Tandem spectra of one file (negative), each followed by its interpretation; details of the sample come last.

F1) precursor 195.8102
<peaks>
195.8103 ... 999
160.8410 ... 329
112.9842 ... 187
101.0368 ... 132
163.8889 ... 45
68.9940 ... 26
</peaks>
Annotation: Likely inorganic or metal-containing ion. Confidence 0.80. Retention time: 33.3 min. CE 21.5.

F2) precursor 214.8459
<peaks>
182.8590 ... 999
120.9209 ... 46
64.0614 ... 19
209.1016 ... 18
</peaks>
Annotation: Likely inorganic or metal-containing ion. Confidence 0.65. The spectrum may be mixed. Retention time: 33.3 min. CE 21.5.

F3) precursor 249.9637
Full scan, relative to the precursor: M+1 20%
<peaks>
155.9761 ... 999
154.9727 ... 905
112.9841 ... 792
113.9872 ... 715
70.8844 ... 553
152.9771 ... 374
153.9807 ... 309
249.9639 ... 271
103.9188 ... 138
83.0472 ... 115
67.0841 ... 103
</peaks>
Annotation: Likely inorganic or metal-containing ion. Confidence 0.80. Retention time: 33.3 min. CE 21.5.

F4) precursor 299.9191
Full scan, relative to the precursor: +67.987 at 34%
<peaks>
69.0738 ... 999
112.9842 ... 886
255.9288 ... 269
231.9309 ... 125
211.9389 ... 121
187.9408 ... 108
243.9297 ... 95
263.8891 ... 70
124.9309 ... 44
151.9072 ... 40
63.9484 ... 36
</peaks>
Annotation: Likely inorganic or metal-containing ion. Confidence 0.80. Retention time: 33.3 min. CE 21.5.

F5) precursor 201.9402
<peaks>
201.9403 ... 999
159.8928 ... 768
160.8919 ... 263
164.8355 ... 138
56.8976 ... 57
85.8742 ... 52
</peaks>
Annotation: Likely inorganic or metal-containing ion. Confidence 0.80. Retention time: 33.2 min. CE 21.5.

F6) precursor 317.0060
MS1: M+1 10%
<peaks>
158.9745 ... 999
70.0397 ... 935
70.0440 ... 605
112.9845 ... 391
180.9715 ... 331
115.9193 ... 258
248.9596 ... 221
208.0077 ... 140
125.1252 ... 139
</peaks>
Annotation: Likely inorganic or metal-containing ion. Confidence 0.80. Retention time: 33.3 min. CE 21.5.

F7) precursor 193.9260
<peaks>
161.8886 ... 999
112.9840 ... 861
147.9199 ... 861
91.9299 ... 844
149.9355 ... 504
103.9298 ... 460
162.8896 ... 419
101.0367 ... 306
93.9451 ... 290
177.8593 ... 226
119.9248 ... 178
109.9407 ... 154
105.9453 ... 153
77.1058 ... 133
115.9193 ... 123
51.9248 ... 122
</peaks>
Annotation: Likely inorganic or metal-containing ion. Confidence 0.80. The spectrum may be mixed. Retention time: 33.2 min. CE 21.5.

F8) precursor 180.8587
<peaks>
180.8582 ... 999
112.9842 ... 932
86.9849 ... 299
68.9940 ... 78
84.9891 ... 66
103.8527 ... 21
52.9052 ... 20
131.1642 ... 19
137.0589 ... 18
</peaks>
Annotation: Likely inorganic or metal-containing ion. Confidence 0.80. The spectrum may be mixed. Retention time: 33.2 min. CE 21.5.

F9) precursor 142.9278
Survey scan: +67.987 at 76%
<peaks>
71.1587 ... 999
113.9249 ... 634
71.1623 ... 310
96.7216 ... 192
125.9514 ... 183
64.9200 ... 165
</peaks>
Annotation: Likely inorganic or metal-containing ion. This scan alone may not settle the call. Confidence 0.78. Retention time: 33.3 min. CE 21.5.

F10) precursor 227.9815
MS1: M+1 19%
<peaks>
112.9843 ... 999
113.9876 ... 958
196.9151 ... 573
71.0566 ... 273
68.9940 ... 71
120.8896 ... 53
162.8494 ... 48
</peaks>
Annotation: Likely inorganic or metal-containing ion. Confidence 0.80. Retention time: 33.3 min. CE 21.5.

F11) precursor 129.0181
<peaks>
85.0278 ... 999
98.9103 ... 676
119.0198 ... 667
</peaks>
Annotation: Likely inorganic or metal-containing ion. This scan alone may not settle the call. Confidence 0.78. The spectrum may be mixed. Retention time: 33.2 min. CE 21.5.

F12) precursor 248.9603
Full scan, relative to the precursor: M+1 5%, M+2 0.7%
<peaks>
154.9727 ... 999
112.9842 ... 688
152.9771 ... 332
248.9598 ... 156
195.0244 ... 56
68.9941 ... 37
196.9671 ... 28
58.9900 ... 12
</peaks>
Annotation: Likely inorganic or metal-containing ion. Confidence 0.80. Retention time: 33.2 min. CE 21.5.

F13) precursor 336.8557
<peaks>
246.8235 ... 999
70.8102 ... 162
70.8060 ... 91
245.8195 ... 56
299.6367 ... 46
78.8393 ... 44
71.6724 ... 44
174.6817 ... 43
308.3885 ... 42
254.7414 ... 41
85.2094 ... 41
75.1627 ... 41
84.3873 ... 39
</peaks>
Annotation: Likely inorganic or metal-containing ion. This scan alone may not settle the call. Confidence 0.78. Retention time: 33.2 min. CE 21.5.

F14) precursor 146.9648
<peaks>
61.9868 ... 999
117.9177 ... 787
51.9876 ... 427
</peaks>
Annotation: Likely inorganic or metal-containing ion. This scan alone may not settle the call. Confidence 0.78. The spectrum may be mixed. Retention time: 33.3 min. CE 21.5.

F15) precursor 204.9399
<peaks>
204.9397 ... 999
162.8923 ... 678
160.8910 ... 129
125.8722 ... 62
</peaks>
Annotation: Likely inorganic or metal-containing ion. Confidence 0.80. Retention time: 33.2 min. CE 21.5.

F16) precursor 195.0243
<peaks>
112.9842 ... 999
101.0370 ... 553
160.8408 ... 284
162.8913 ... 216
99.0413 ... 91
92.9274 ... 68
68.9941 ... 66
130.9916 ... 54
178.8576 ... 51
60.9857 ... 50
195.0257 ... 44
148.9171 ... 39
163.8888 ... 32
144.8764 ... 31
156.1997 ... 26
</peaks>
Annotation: Likely inorganic or metal-containing ion. Confidence 0.80. The spectrum may be mixed. Retention time: 33.2 min. CE 21.5.

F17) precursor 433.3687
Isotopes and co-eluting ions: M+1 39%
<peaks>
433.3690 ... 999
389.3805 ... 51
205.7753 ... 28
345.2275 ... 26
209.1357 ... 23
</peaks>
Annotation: Tentative composition C28H49O3-. Retention time: 33.2 min. CE 21.5.

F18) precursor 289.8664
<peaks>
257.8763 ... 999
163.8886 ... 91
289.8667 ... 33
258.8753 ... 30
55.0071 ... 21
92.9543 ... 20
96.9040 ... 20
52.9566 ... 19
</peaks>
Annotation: Likely inorganic or metal-containing ion. This scan alone may not settle the call. Confidence 0.78. Retention time: 33.3 min. CE 21.5.

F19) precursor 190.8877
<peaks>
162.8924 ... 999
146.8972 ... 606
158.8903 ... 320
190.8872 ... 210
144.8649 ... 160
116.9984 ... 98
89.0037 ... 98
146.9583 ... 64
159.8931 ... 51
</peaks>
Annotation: Likely inorganic or metal-containing ion. Confidence 0.80. The spectrum may be mixed. Retention time: 33.3 min. CE 21.5.

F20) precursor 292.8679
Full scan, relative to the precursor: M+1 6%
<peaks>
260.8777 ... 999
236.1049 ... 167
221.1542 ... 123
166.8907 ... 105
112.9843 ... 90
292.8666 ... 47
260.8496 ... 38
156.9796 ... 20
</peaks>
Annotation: Likely inorganic or metal-containing ion. Confidence 0.80. Retention time: 33.3 min. CE 21.5.

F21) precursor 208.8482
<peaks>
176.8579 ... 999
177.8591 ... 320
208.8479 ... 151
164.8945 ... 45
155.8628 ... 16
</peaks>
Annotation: Likely inorganic or metal-containing ion. Confidence 0.80. Retention time: 33.2 min. CE 21.5.

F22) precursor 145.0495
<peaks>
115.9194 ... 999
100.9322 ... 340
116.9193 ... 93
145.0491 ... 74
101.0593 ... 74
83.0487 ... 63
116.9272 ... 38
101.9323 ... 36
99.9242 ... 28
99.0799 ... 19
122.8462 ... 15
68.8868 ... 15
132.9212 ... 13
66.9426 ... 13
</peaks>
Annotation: Likely inorganic or metal-containing ion. Confidence 0.80. The spectrum may be mixed. Retention time: 33.3 min. CE 21.5.

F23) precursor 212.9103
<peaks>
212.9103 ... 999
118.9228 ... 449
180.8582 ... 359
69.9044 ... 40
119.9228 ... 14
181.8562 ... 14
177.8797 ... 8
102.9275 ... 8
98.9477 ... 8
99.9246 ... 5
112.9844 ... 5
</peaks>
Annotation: Likely inorganic or metal-containing ion. Confidence 0.80. Retention time: 33.3 min. CE 21.5.

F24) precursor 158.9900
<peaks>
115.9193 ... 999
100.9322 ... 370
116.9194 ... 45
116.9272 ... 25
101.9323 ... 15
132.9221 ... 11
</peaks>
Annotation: Likely inorganic or metal-containing ion. Confidence 0.80. The spectrum may be mixed. Retention time: 33.3 min. CE 21.5.

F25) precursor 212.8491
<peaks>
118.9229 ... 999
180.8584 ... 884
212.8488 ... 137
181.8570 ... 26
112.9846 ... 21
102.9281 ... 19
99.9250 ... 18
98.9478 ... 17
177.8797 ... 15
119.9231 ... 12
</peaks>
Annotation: Likely inorganic or metal-containing ion. Confidence 0.80. The spectrum may be mixed. Retention time: 33.2 min. CE 21.5.

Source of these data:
Source: Solanum lycopersicum
MS platform: Thermo Q Exactive Plus Orbitrap
Run details: extract: isopropanol/chloroform/methanol lipid extraction; method: C30 reversed phase, negative mode; material: roots; treatment: hypoxia (48 h waterlogging); strain: Moneymaker
Dataset: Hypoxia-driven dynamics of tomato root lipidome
